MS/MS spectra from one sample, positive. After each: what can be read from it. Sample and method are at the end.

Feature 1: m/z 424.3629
89.0598 100, 107.0702 4 (C4H11O3+), 133.0860 76, 151.0967 7 (C6H15O4+), 177.1123 11, 195.1224 7 (C8H19O5+),
239.1490 87 (C10H23O6+ loss of C12H27N)
Annotation: Likely Laureth-5, CCCCCCCCCCCCOCCOCCOCCOCCOCCO or a close isomer (C22H46O6, [M+NH4]+). Likely class: Organooxygen compounds. Estimated probability 0.78. Observed at 5.7 min.
Possible structures for C22H46O6 [M+NH4]+ (probability): Laureth-5, CCCCCCCCCCCCOCCOCCOCCOCCOCCO, p=49% | CCCCCCCCCCC(C)OCCOCCOCCOCCOCCO, p=17% | CCCCCCCCCC(CC)OCCOCCOCCOCCOCCO, p=9% | CCCCCCCC(CCCC)OCCOCCOCCOCCOCCO, p=4% | not listed, p=21%

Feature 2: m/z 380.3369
80.9480 3, 89.0597 57, 90.9765 2, 107.0702 4, 133.0859 40, 151.0968 8 (C6H15O4+),
177.1122 9, 195.1227 100 (C8H19O5+ loss of C12H27N), 344.2253 9
Annotation: [M+NH4]+ of C20H42O5; a weak lead is 3,6,9,12-Tetraoxatetracosan-1-ol, CCCCCCCCCCCCOCCOCCOCCOCCO or something close to it. Likely class: Organooxygen compounds. Estimated probability 0.69. Observed at 5.7 min.
Possible structures for C20H42O5 [M+NH4]+ (probability): 3,6,9,12-Tetraoxatetracosan-1-ol, CCCCCCCCCCCCOCCOCCOCCOCCO, p=69% | 2-[2-[2-(2-dodecan-2-yloxyethoxy)ethoxy]ethoxy]ethanol, CCCCCCCCCCC(C)OCCOCCOCCOCCO, p=9% | 2-[2-[2-(2-dodecan-3-yloxyethoxy)ethoxy]ethoxy]ethanol, CCCCCCCCCC(CC)OCCOCCOCCOCCO, p=6% | not listed, p=16%

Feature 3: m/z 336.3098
81.0700 9 (C6H9+), 83.0856 5 (C6H11+), 85.1013 18 (C6H13+), 89.0598 100, 95.0855 8 (C7H11+), 97.1012 8 (C7H13+),
107.0702 6 (C4H11O3+), 109.1012 6 (C8H13+), 111.1170 3, 121.1012 3, 123.1169 4 (C9H15+), 133.0860 32,
135.1170 2, 137.1319 2, 151.0966 82 (C6H15O4+ loss of C12H27N), 257.2476 3, 301.2894 5, 319.2826 25
Annotation: Likely Triethylene Glycol Monododecyl Ether, CCCCCCCCCCCCOCCOCCOCCO or a close isomer (C18H38O4, [M+NH4]+). Estimated probability 0.77. Observed at 5.8 min.
Possible structures for C18H38O4 [M+NH4]+ (probability): Triethylene Glycol Monododecyl Ether, CCCCCCCCCCCCOCCOCCOCCO, p=77% | 2-[2-[2-(3-methylundecoxy)ethoxy]ethoxy]ethanol, CCCCCCCCC(C)CCOCCOCCOCCO, p=3% | not listed, p=20%

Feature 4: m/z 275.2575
80.9478 11, 85.1014 34 (C6H13+ loss of C10H22O3), 89.0598 100, 91.9236 3, 107.0704 76 (C4H11O3+ loss of C12H24), 133.0647 2
Annotation: Likely 2-(2-dodecoxyethoxy)ethanol, CCCCCCCCCCCCOCCOCCO or a close isomer (C16H34O3, [M+H]+). Likely class: Organooxygen compounds. Estimated probability 0.75. Observed at 5.8 min.
Possible structures for C16H34O3 [M+H]+ (probability): 2-(2-dodecoxyethoxy)ethanol, CCCCCCCCCCCCOCCOCCO, p=75% | not listed, p=25%

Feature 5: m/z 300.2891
81.0701 10 (C6H9+), 83.0857 10 (C6H11+), 85.1013 15 (C6H13+), 95.0856 22 (C7H11+), 97.1014 6 (C7H13+), 109.1012 12 (C8H13+ loss of C10H25NO2),
123.1169 4 (C9H15+ loss of C9H23NO2), 137.1324 3, 239.2370 4 (C16H31O+ loss of C2H7NO), 282.2790 22 (C18H36NO+ loss of H2O), 283.2629 80 (C18H35O2+ loss of NH3), 300.2894 100 (precursor)
Annotation: Likely Palmitoylethanolamide, CCCCCCCCCCCCCCCC(=O)NCCO or a close isomer (C18H37NO2, [M+H]+). Likely class: Organonitrogen compounds. Estimated probability 0.76. Observed at 5.9 min.
Possible structures for C18H37NO2 [M+H]+ (probability): Palmitoylethanolamide, CCCCCCCCCCCCCCCC(=O)NCCO, p=76% | 2-aminoethyl hexadecanoate, CCCCCCCCCCCCCCCC(=O)OCCN, p=4% | not listed, p=20%

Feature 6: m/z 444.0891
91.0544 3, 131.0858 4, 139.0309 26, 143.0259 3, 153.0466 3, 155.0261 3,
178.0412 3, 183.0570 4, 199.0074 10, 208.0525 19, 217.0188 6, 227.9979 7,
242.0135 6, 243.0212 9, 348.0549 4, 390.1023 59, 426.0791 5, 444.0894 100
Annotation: Small ions: 131.0858 C10H11+. Observed at 5.9 min.

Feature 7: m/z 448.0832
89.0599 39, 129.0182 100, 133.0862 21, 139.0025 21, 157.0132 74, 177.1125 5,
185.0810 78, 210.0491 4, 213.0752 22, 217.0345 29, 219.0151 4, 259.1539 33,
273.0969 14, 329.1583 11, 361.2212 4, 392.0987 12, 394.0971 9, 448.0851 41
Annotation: Small ions: 133.0862 C6H13O3+, 89.0599 C4H9O2+. Possible markers: 133.0862 (polyethylene glycol unit), 89.0599 (polyethylene glycol unit). Formula candidates: C16H22N3O8S2+ (score 0.34, explains 84%). Observed at 5.9 min.

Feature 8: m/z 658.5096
87.0441 7 (C4H7O2+), 89.0598 100 (C4H9O2+), 131.0704 3, 133.0859 70 (C6H13O3+), 177.1122 20 (C8H17O4+), 221.1380 4,
283.1750 2, 459.2797 15 (C20H43O11+ loss of C13H29N), 532.2634 4, 658.5113 2 (precursor)
Annotation: Likely formula C33H68O11 ([M+NH4]+, ion C33H72NO11+). Likely class: Organooxygen compounds. Estimated probability 0.78. Observed at 5.9 min.
Possible structures for C33H68O11 [M+NH4]+ (probability): C13-Alcohol-10-ethoxylate, CCCCCCCCCCCCCOCCOCCOCCOCCOCCOCCOCCOCCOCCOCCO, p=23% | CCCCCCCCCCCC(C)OCCOCCOCCOCCOCCOCCOCCOCCOCCOCCO, p=20% | CC(C)CCCCCCCCCCOCCOCCOCCOCCOCCOCCOCCOCCOCCOCCO, p=5% | not listed, p=52%

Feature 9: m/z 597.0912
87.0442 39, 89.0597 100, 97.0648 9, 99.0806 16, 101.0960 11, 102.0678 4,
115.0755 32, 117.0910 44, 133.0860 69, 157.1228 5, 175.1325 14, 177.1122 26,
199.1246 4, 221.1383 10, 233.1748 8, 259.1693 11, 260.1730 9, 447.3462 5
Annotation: Small ions: 133.0860 C6H13O3+, 117.0910 C6H13O2+, 115.0755 C6H11O2+, 101.0960 C6H13O+, 99.0806 C6H11O+, 97.0648 C6H9O+, 89.0597 C4H9O2+, 87.0442 C4H7O2+. Possible markers: 133.0860 (polyethylene glycol unit), 89.0597 (polyethylene glycol unit). Formula candidates: C21H25O20+ (score 0.45, explains 91%). Observed at 6.0 min.

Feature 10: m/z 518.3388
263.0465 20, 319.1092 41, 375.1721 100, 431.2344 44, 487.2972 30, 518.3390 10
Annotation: Precursor loses CH5N to 487.2972. Formula candidates: C30H49NO4P+ (score 0.37, explains 100%). Observed at 6.0 min.

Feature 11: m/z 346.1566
134.0962 4 (C9H12N+), 162.0913 4 (C10H12NO+ loss of C10H13ClO), 164.1069 21 (C10H14NO+ loss of C10H11ClO), 196.0522 2 (C10H11ClNO+ loss of C10H14O), 198.0677 32 (C10H13ClNO+ loss of C10H12O), 245.0600 1,
274.0625 3 (C15H13ClNO2+ loss of C5H12), 289.1217 2, 302.0935 8 (C17H17ClNO2+ loss of C3H8), 303.1014 15 (C17H18ClNO2+•), 304.1091 5 (C17H19ClNO2+ loss of C3H6), 305.1169 5 (C17H20ClNO2+•),
310.1791 2 (C20H24NO2+ loss of HCl), 311.1872 5 (C20H25NO2+•), 318.1252 11 (C18H21ClNO2+ loss of C2H4), 330.1248 3 (C19H21ClNO2+ loss of CH4), 331.1328 8 (C19H22ClNO2+•), 346.1565 100 (precursor)
Annotation: Likely formula C20H24ClNO2 ([M+H]+, ion C20H25ClNO2+). Estimated probability 0.81. Observed at 6.0 min.
Possible structures for C20H24ClNO2 [M+H]+ (probability): CC1=CC(=O)C(C(C)C)=CC1=Nc1cc(C(C)C)c(O)c(Cl)c1C (in silico), p=11% | not listed, p=89%

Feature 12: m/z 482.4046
89.0598 100, 107.0703 2, 133.0860 65, 177.1122 20, 195.1228 5 (C8H19O5+), 239.1488 4,
283.1749 58 (C12H27O7+ loss of C13H29N)
Annotation: Likely formula C25H52O7 ([M+NH4]+, ion C25H56NO7+). Likely class: Organooxygen compounds. Estimated probability 0.89. Observed at 6.0 min.
Possible structures for C25H52O7 [M+NH4]+ (probability): CCCCCCCCCCCCCOCCOCCOCCOCCOCCOCCO, p=27% | CCCCCCCCCCCC(C)OCCOCCOCCOCCOCCOCCO (in silico), p=8% | not listed, p=65%

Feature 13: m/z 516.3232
133.1010 5 (C10H13+), 263.0463 21, 319.1093 43, 375.1720 100 (C23H23N2O3+ loss of C9H19N), 431.2344 43 (C27H31N2O3+ loss of C5H11N), 487.2973 20 (C31H39N2O3+ loss of CH3N)
Annotation: Ion formula probably C32H42N3O3+. This scan alone may not settle the call. Estimated probability 0.52. Observed at 6.0 min.

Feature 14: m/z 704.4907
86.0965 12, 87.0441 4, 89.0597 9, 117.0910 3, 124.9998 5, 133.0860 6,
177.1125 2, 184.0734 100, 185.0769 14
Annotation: Small ions: 133.0860 C6H13O3+, 89.0597 C4H9O2+, 86.0965 C5H12N+. Observed at 6.0 min.

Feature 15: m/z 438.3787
89.0597 100, 107.0703 3, 133.0859 78, 151.0965 7 (C6H15O4+), 177.1122 12, 195.1227 5 (C8H19O5+),
239.1489 86 (C10H23O6+ loss of C13H29N)
Annotation: Likely formula C23H48O6 ([M+NH4]+, ion C23H52NO6+). Likely class: Organooxygen compounds. Estimated probability 0.89. Observed at 6.0 min.
Possible structures for C23H48O6 [M+NH4]+ (probability): 2-[2-[2-[2-(2-tridecoxyethoxy)ethoxy]ethoxy]ethoxy]ethanol, CCCCCCCCCCCCCOCCOCCOCCOCCOCCO, p=20% | CCCCCCCCCCCC(C)OCCOCCOCCOCCOCCO (in silico), p=11% | not listed, p=69%

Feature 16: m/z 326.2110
79.0544 3 (C6H7+), 81.0701 5 (C6H9+), 83.0855 6 (C6H11+), 93.0698 5 (C7H9+), 95.0856 7 (C7H11+), 97.1010 4 (C7H13+),
105.0699 65 (C8H9+), 109.0649 7 (C7H9O+), 109.1010 4 (C8H13+), 121.1012 5 (C9H13+), 135.1167 4 (C10H15+ loss of C11H13NO2), 149.0962 5 (C10H13O+ loss of C11H15NO),
199.1116 22 (C14H15O+ loss of C7H13NO), 241.1581 5 (C17H21O+ loss of C4H7NO), 247.2417 3, 308.2937 9, 309.2784 20, 326.2114 100 (precursor)
Annotation: Ion formula probably C21H28NO2+. Estimated probability 0.81. Observed at 6.1 min.

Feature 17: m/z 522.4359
81.0700 5 (C6H9+), 89.0598 12, 105.0707 6 (C8H9+), 133.0863 8, 145.1223 100 (C8H17O2+), 152.1073 12 (C9H14NO+),
184.0720 9, 243.2880 5, 438.1454 6, 447.3460 7, 480.1936 34
Annotation: Likely formula C28H56O7 ([M+NH4]+, ion C28H60NO7+). This scan alone may not settle the call. Estimated probability 0.92. Observed at 6.1 min.

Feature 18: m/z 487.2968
263.0465 45 (C13H12O4P+), 319.1090 57 (C17H20O4P+ loss of C12H24), 375.1718 100 (C21H28O4P+ loss of C8H16), 431.2343 18 (C25H36O4P+ loss of C4H8)
Annotation: [M+H]+ of C29H43O4P; best candidate, uncertain: CC(C)(C)c1cc2c(c(C(C)(C)C)c1)OP(=O)(O)Oc1c(cc(C(C)(C)C)cc1C(C)(C)C)C2. Likely class: Organic phosphoric acids and derivatives. Estimated probability 0.54. Observed at 6.1 min.
Possible structures for C29H43O4P [M+H]+ (probability): CC(C)(C)c1cc2c(c(C(C)(C)C)c1)OP(=O)(O)Oc1c(cc(C(C)(C)C)cc1C(C)(C)C)C2, p=54% | CC(C)(C)c1ccc2c(C(C)(C)C)c1Cc1c(C(C)(C)C)ccc(c1C(C)(C)C)OP(=O)(O)O2, p=4% | COP1(=O)Oc2c(cc(C(C)(C)C)cc2C(C)(C)C)-c2cc(C(C)(C)C)cc(C(C)(C)C)c2O1, p=4% | CC(C)(C)c1cc2c(c(C(C)(C)C)c1)Cc1c(cc(C(C)(C)C)cc1C(C)(C)C)OP(=O)(O)O2, p=4% | not listed, p=34%

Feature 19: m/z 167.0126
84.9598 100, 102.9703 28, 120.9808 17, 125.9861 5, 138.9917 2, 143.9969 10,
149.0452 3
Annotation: Likely inorganic or metal-containing ion. Estimated probability 0.80. Observed at 6.1 min.

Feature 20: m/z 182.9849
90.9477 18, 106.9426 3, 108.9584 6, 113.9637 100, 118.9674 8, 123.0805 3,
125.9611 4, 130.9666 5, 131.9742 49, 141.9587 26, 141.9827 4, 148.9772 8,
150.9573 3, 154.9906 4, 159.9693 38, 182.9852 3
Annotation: Likely inorganic or metal-containing ion. Estimated probability 0.80. Observed at 6.1 min.

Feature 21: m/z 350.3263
85.1012 16 (C6H13+), 89.0597 100, 107.0703 8 (C4H11O3+), 133.0858 29, 151.0966 80 (C6H15O4+ loss of C13H29N), 333.2994 18 (C19H41O4+ loss of NH3)
Annotation: [M+NH4]+ of C19H40O4; a weak lead is 2-[2-(2-tridecoxyethoxy)ethoxy]ethanol, CCCCCCCCCCCCCOCCOCCOCCO or something close to it. Likely class: Organooxygen compounds. Estimated probability 0.58. Observed at 6.1 min.
Possible structures for C19H40O4 [M+NH4]+ (probability): 2-[2-(2-tridecoxyethoxy)ethoxy]ethanol, CCCCCCCCCCCCCOCCOCCOCCO, p=58% | not listed, p=42%

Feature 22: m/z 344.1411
137.0960 2, 157.0133 2, 158.0169 2, 162.0912 3 (C10H12NO+ loss of C10H11ClO), 196.0524 61 (C10H11ClNO+ loss of C10H12O), 266.1174 1,
280.1330 2, 286.0626 2, 300.0785 8 (C17H15ClNO2+ loss of C3H8), 301.0863 11 (C17H16ClNO2+•), 302.0939 2, 303.1016 4,
308.1636 4 (C20H22NO2+ loss of HCl), 309.1710 3, 316.1102 8 (C18H19ClNO2+ loss of C2H4), 328.1101 5 (C19H19ClNO2+ loss of CH4), 329.1178 12 (C19H20ClNO2+•), 344.1414 100 (precursor)
Annotation: Ion formula probably C20H23ClNO2+. This ion alone may not settle the call. Estimated probability 0.64. Observed at 6.2 min.

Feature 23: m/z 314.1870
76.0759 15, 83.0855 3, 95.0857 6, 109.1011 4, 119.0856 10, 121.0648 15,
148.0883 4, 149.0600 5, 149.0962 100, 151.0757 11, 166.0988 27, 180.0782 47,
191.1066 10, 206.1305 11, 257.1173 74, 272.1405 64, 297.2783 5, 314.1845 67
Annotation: Precursor loses C3H6 to 272.1405. Small ions: 149.0962 C10H13O+, 121.0648 C8H9O+, 119.0856 C9H11+, 95.0857 C7H11+, 76.0759 C3H10NO+. Observed at 6.2 min.

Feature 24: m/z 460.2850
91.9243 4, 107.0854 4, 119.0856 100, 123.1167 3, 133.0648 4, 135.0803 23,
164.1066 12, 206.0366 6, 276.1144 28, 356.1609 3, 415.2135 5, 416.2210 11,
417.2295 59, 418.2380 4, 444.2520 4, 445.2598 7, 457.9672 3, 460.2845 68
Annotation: Formula candidates: C30H38NO3+ (score 0.74, explains 91%). If right, neutral C30H37NO3, [M+H]+. If C30H38NO3+: assigned ions: 444.2520 C29H34NO3+, 416.2210 C27H30NO3+, 164.1066 C10H14NO+, 135.0803 C9H11O+, 119.0856 C9H11+, 107.0854 C8H11+. Observed at 6.2 min.

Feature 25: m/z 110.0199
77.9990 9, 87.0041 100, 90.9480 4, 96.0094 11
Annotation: Reads as magnesium adduct ion (MgC2H4N3O+). Estimated probability 0.92. Observed at 6.3 min.

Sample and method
Organism or sample type: Homo sapiens
MS platform: Q Exactive
Study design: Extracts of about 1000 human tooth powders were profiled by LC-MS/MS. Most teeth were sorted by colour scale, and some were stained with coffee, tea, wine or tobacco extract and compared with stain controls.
Clinical group: no disease reported
Material: tooth powder
Extract: methanol-water (1:1)
Method: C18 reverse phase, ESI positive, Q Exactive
Project: phase2 1000 teeth
Keywords: Teeth, Stains
MassIVE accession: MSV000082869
